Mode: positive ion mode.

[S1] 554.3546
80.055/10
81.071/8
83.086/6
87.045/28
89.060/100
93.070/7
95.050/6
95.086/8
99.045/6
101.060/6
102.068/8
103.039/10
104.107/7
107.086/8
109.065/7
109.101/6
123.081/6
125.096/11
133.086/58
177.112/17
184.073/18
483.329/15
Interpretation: Ranked ion formulas (unconfirmed): C26H52NO11+ 0.51. Assuming C26H52NO11+: main product ions: 125.096 C8H13O+, 123.081 C8H11O+, 109.101 C8H13+, 109.065 C7H9O+, 107.086 C8H11+, 103.039 C4H7O3+, 101.060 C5H9O2+, 99.045 C5H7O2+, 95.086 C7H11+, 95.050 C6H7O+, 93.070 C7H9+, 89.060 C4H9O2+, 87.045 C4H7O2+, 83.086 C6H11+, 81.071 C6H9+. RT 232 s.

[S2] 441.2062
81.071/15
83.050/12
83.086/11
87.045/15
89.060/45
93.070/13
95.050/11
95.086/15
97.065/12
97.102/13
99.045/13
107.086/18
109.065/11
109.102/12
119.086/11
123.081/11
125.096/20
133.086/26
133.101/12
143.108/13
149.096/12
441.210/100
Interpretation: Small ions: 119.086 C9H11+, 109.102 C8H13+, 109.065 C7H9O+, 107.086 C8H11+, 99.045 C5H7O2+, 97.102 C7H13+, 97.065 C6H9O+, 95.086 C7H11+, 95.050 C6H7O+, 93.070 C7H9+, 89.060 C4H9O2+, 87.045 C4H7O2+, 83.086 C6H11+, 83.050 C5H7O+, 81.071 C6H9+. Commonly read as 89.060 (polyethylene glycol unit), though other structures fit. RT 232 s.

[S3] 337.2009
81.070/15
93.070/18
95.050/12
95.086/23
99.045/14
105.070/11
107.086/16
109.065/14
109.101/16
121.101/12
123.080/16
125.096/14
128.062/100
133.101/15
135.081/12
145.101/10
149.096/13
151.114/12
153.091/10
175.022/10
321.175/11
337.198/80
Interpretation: Ranked ion formulas (unconfirmed): C19H29O5+ 0.69. Assuming C19H29O5+: peaks explained: 153.091 C9H13O2+, 149.096 C10H13O+, 145.101 C11H13+, 135.081 C9H11O+, 125.096 C8H13O+, 123.080 C8H11O+, 121.101 C9H13+, 109.101 C8H13+, 109.065 C7H9O+, 107.086 C8H11+, 105.070 C8H9+, 99.045 C5H7O2+, 95.086 C7H11+, 95.050 C6H7O+, 93.070 C7H9+, 81.070 C6H9+. RT 232 s.

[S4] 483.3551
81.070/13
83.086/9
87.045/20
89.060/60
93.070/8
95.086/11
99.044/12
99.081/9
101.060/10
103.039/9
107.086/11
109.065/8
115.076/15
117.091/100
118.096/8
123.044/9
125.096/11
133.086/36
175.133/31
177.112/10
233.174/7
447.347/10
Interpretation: [M+H]+ of C24H50O9; a weak lead is PPG (8), CC(O)COC(C)COC(C)COC(C)COC(C)COC(C)COC(C)COC(C)CO or something close to it. This scan alone may not settle the call. RT 234 s.
Peak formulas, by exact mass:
81.070 C6H9+
83.086 C6H11+
87.045 C4H7O2+
89.060 C4H9O2+
93.070 C7H9+
95.086 C7H11+
99.044 C5H7O2+
99.081 C6H11O+
101.060 C5H9O2+
103.039 C4H7O3+
107.086 C8H11+
109.065 C7H9O+
115.076 C6H11O2+
117.091 C6H13O2+
123.044 C7H7O2+
125.096 C8H13O+
175.133 C9H19O3+
233.174 C12H25O4+
Chance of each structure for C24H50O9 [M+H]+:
0.39 PPG (8), CC(O)COC(C)COC(C)COC(C)COC(C)COC(C)COC(C)COC(C)CO
0.61 none of these

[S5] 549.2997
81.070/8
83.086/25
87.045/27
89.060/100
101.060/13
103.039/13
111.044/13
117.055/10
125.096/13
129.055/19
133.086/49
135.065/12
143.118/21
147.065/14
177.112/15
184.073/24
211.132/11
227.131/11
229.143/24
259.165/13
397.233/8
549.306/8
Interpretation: Small ions: 117.055 C5H9O3+, 103.039 C4H7O3+, 101.060 C5H9O2+, 89.060 C4H9O2+, 87.045 C4H7O2+, 83.086 C6H11+, 81.070 C6H9+. Commonly read as 89.060 (polyethylene glycol unit), though other structures fit. Ranked ion formulas (unconfirmed): C29H45N2O6S+ 0.27. RT 235 s.

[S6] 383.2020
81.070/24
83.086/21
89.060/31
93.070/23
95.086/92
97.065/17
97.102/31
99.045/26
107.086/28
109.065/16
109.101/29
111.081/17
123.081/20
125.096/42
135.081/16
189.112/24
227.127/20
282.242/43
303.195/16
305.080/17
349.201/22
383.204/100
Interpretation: Small ions: 109.101 C8H13+, 109.065 C7H9O+, 107.086 C8H11+, 99.045 C5H7O2+, 97.102 C7H13+, 97.065 C6H9O+, 95.086 C7H11+, 93.070 C7H9+, 89.060 C4H9O2+, 83.086 C6H11+, 81.070 C6H9+. Commonly read as 89.060 (polyethylene glycol unit), though other structures fit. RT 236 s.

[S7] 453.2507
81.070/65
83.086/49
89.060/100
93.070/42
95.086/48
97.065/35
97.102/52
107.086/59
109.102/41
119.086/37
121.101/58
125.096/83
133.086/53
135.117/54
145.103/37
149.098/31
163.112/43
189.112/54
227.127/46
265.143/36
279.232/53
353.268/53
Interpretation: Tentative composition C24H37O8+. Another ion of the same compound would help confirm this. RT 236 s.
Peak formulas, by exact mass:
81.070 C6H9+
83.086 C6H11+
89.060 C4H9O2+
93.070 C7H9+
95.086 C7H11+
97.065 C6H9O+
97.102 C7H13+
107.086 C8H11+
109.102 C8H13+
119.086 C9H11+
121.101 C9H13+
125.096 C8H13O+
135.117 C10H15+
163.112 C11H15O+
189.112 C9H17O4+
227.127 C12H19O4+
265.143 C15H21O4+
279.232 C18H31O2+
353.268 C21H37O4+ loss of C3O4

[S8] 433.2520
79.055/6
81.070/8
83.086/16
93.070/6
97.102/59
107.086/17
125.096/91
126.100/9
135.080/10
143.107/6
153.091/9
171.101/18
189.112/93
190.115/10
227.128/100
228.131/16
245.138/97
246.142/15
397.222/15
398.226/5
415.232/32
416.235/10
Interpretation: Likely magnesium adduct ion: MgC18H39N3O5S+. RT 237 s.

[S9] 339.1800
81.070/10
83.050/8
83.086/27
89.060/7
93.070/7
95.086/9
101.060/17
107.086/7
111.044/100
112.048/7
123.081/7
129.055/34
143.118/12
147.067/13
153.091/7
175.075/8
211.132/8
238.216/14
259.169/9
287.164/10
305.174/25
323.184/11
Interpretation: Tentative composition C18H27O6+. RT 238 s.
Peak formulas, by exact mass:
81.070 C6H9+
83.050 C5H7O+
83.086 C6H11+
89.060 C4H9O2+
93.070 C7H9+
95.086 C7H11+
101.060 C5H9O2+
107.086 C8H11+
111.044 C6H7O2+
123.081 C8H11O+
129.055 C6H9O3+
153.091 C9H13O2+
175.075 C11H11O2+
211.132 C12H19O3+
259.169 C17H23O2+ loss of CH4O4

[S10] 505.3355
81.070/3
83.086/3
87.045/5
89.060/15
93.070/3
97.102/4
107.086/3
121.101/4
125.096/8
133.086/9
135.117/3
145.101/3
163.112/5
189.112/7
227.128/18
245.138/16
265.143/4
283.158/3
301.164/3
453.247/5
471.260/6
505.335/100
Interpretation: C24H50NaO9+; most likely C24H50O9 as [M+Na]+. No structure assigned. Another ion of the same compound would help confirm this. RT 239 s.
Peak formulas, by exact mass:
81.070 C6H9+
83.086 C6H11+
87.045 C4H7O2+
89.060 C4H9O2+
93.070 C7H9+
97.102 C7H13+
107.086 C8H11+
121.101 C9H13+
125.096 C8H13O+
135.117 C10H15+
145.101 C11H13+
163.112 C11H15O+
189.112 C9H17O4+
227.128 C12H19O4+
245.138 C12H21O5+
301.164 C13H26NaO6+
505.335 C24H50NaO9+ (precursor)

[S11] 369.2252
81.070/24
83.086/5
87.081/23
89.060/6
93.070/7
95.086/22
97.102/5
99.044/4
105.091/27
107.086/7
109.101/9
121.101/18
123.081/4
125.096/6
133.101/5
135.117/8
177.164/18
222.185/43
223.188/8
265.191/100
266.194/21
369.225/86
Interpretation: Small ions: 135.117 C10H15+, 121.101 C9H13+, 109.101 C8H13+, 107.086 C8H11+, 105.091 C5H13O2+, 95.086 C7H11+, 93.070 C7H9+, 89.060 C4H9O2+, 87.081 C5H11O+, 81.070 C6H9+. RT 239 s.

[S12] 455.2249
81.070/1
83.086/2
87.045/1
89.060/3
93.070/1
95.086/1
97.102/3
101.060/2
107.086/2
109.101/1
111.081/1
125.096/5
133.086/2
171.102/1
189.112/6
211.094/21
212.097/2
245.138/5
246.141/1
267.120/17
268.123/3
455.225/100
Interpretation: Tentative composition C21H36NaO9+. RT 239 s.
Peak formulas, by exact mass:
81.070 C6H9+
83.086 C6H11+
87.045 C4H7O2+
89.060 C4H9O2+
93.070 C7H9+
95.086 C7H11+
97.102 C7H13+
101.060 C5H9O2+
107.086 C8H11+
109.101 C8H13+
125.096 C8H13O+
171.102 C9H15O3+
189.112 C9H17O4+
211.094 C9H16NaO4+
267.120 C12H20NaO5+
455.225 C21H36NaO9+ (precursor)

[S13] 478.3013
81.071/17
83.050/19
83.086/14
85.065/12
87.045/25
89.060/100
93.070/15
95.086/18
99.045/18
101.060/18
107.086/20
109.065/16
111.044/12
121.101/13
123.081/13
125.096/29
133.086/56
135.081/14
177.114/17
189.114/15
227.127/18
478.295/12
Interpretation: C23H44NO9+; most likely C23H40O9 as [M+NH4]+. No structure assigned. This scan alone may not settle the call. RT 239 s.
Peak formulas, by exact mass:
81.071 C6H9+
83.050 C5H7O+
83.086 C6H11+
85.065 C5H9O+
87.045 C4H7O2+
89.060 C4H9O2+
93.070 C7H9+
95.086 C7H11+
99.045 C5H7O2+
101.060 C5H9O2+
107.086 C8H11+
109.065 C7H9O+
111.044 C6H7O2+
121.101 C9H13+
123.081 C8H11O+
125.096 C8H13O+
135.081 C9H11O+
189.114 C12H15NO+•

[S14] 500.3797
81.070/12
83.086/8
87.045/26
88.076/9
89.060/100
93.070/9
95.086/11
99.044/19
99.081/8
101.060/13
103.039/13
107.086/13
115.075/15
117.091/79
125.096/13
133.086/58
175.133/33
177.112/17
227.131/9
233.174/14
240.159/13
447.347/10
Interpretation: C24H54NO9+; most likely C24H50O9 as [M+NH4]+. No structure assigned. RT 239 s.
Peak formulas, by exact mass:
81.070 C6H9+
83.086 C6H11+
87.045 C4H7O2+
89.060 C4H9O2+
93.070 C7H9+
95.086 C7H11+
99.044 C5H7O2+
99.081 C6H11O+
101.060 C5H9O2+
103.039 C4H7O3+
107.086 C8H11+
115.075 C6H11O2+
117.091 C6H13O2+
125.096 C8H13O+
175.133 C9H19O3+
233.174 C12H25O4+
240.159 C13H22NO3+
Chance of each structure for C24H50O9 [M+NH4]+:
0.10 PPG (8), CC(O)COC(C)COC(C)COC(C)COC(C)COC(C)COC(C)COC(C)CO
0.90 none of these

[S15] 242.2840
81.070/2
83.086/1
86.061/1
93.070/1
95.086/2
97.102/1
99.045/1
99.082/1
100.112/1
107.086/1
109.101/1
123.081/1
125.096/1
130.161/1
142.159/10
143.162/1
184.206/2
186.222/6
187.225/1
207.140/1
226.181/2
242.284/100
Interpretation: Tentatively Tetrabutylammonium, CCCC[N+](CCCC)(CCCC)CCCC (C16H36N, [M]+). Likely class: Organonitrogen compounds. RT 240 s.
Peak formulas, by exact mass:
83.086 C6H11+
97.102 C7H13+
100.112 C6H14N+
142.159 C9H20N+
184.206 C12H26N+ loss of C4H10
186.222 C12H28N+ loss of C4H8
242.284 C16H36N+ (precursor)
Chance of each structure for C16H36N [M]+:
0.61 Tetrabutylammonium, CCCC[N+](CCCC)(CCCC)CCCC
0.06 dibutyl-bis(2-methylpropyl)azanium, CCCC[N+](CCCC)(CC(C)C)CC(C)C
0.05 tributyl(2-methylpropyl)azanium, CCCC[N+](CCCC)(CCCC)CC(C)C
0.28 none of these

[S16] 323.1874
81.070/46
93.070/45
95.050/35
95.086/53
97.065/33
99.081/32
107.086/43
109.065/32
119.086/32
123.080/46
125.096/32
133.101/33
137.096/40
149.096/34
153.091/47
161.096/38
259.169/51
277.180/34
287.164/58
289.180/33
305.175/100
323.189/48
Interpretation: Small ions: 119.086 C9H11+, 107.086 C8H11+, 99.081 C6H11O+, 97.065 C6H9O+, 95.086 C7H11+, 95.050 C6H7O+, 93.070 C7H9+, 81.070 C6H9+. RT 240 s.

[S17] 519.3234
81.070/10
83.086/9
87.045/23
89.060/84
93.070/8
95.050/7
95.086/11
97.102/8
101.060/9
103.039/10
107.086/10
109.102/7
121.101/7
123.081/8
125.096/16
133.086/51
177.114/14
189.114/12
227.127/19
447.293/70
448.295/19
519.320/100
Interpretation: Small ions: 121.101 C9H13+, 109.102 C8H13+, 107.086 C8H11+, 103.039 C4H7O3+, 97.102 C7H13+, 95.086 C7H11+, 95.050 C6H7O+, 93.070 C7H9+, 89.060 C4H9O2+, 87.045 C4H7O2+, 83.086 C6H11+, 81.070 C6H9+. Commonly read as 89.060 (polyethylene glycol unit), though other structures fit. RT 240 s.

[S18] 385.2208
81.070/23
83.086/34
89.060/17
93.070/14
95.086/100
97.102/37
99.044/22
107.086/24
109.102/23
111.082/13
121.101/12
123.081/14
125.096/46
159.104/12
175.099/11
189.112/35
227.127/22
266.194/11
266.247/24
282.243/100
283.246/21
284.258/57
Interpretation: Small ions: 121.101 C9H13+, 109.102 C8H13+, 107.086 C8H11+, 99.044 C5H7O2+, 97.102 C7H13+, 95.086 C7H11+, 93.070 C7H9+, 89.060 C4H9O2+, 83.086 C6H11+, 81.070 C6H9+. Commonly read as 89.060 (polyethylene glycol unit), though other structures fit. RT 241 s.

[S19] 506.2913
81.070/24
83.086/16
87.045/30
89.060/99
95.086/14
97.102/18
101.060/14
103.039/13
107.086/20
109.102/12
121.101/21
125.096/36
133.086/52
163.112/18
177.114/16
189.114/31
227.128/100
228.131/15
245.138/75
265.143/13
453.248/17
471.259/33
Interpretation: Small ions: 121.101 C9H13+, 109.102 C8H13+, 107.086 C8H11+, 103.039 C4H7O3+, 101.060 C5H9O2+, 97.102 C7H13+, 95.086 C7H11+, 89.060 C4H9O2+, 87.045 C4H7O2+, 83.086 C6H11+, 81.070 C6H9+. Commonly read as 89.060 (polyethylene glycol unit), though other structures fit. RT 242 s.

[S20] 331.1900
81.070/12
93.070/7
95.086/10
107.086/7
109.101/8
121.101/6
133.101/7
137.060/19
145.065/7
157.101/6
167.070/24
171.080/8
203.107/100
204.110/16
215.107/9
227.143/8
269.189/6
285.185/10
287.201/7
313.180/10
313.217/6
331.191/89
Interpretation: [M+H]+ of C20H26O4; a weak lead is 15-Hydroxy-7-oxodehydroabietic acid, CC(C)(O)c1ccc2c(c1)C(=O)CC1C(C)(C(=O)O)CCCC21C or something close to it. RT 242 s.
Peak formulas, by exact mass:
81.070 C6H9+
93.070 C7H9+
95.086 C7H11+
107.086 C8H11+
109.101 C8H13+
121.101 C9H13+
137.060 C8H9O2+
145.065 C10H9O+
157.101 C12H13+
167.070 C9H11O3+
171.080 C12H11O+
203.107 C13H15O2+
215.107 C14H15O2+
227.143 C16H19O+
269.189 C19H25O+ loss of CH2O3
285.185 C19H25O2+ loss of CH2O2
287.201 C19H27O2+ loss of CO2
313.180 C20H25O3+ loss of H2O
331.191 C20H27O4+ (precursor)
Chance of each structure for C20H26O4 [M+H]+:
0.20 15-Hydroxy-7-oxodehydroabietic acid, CC(C)(O)c1ccc2c(c1)C(=O)CC1C(C)(C(=O)O)CCCC21C
0.80 none of these

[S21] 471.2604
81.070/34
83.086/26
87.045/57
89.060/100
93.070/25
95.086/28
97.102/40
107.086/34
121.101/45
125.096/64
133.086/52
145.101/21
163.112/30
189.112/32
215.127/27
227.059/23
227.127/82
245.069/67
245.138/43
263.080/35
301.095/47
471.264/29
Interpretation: Tentative composition C24H39O9+. RT 242 s.
Peak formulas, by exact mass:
81.070 C6H9+
83.086 C6H11+
87.045 C4H7O2+
89.060 C4H9O2+
93.070 C7H9+
95.086 C7H11+
97.102 C7H13+
107.086 C8H11+
121.101 C9H13+
125.096 C8H13O+
145.101 C11H13+
163.112 C11H15O+
189.112 C9H17O4+
227.127 C12H19O4+
471.264 C24H39O9+ (precursor)

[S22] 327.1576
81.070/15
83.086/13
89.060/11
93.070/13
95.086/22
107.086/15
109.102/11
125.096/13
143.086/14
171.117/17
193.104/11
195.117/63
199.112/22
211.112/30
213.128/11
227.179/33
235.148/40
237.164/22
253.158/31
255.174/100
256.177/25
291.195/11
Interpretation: Precursor loses C2H2O3 to 253.158, C5H8O4 to 195.117. Small ions: 171.117 C13H15+, 143.086 C11H11+, 109.102 C8H13+, 107.086 C8H11+, 95.086 C7H11+, 93.070 C7H9+, 89.060 C4H9O2+, 83.086 C6H11+, 81.070 C6H9+. Ranked ion formulas (unconfirmed): C20H23O4+ 0.36. RT 242 s.

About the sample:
Listed for the study as a whole: Homo sapiens, environmental samples
Instrument: Orbitrap (Q-Exactive)
Preparation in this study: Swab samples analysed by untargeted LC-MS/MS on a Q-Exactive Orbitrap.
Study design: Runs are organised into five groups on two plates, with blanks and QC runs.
Material: swab
